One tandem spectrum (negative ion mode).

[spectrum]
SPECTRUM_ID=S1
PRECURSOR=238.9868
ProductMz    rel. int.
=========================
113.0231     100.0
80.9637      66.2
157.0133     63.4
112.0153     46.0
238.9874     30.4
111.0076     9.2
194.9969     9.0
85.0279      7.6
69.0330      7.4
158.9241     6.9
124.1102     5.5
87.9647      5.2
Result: Candidate ion formulas, none certain: C6H7O8S- 0.12. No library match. Elutes at 70 s. Collision energy 30.

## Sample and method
Species: Mus musculus
Instrument: Thermo Q Exactive Orbitrap
Preparation in this study: 20 mg kidney homogenized in cold methanol with 2-chlorophenylalanine, filtered; HSS T3 reversed-phase UPLC, Q Exactive Orbitrap, positive and negative modes.
Time: day 21 after surgery
Material: kidney
Method: negative mode
Treatment: unilateral ischemia-reperfusion (UIR)
Strain: C57BL/6
Study: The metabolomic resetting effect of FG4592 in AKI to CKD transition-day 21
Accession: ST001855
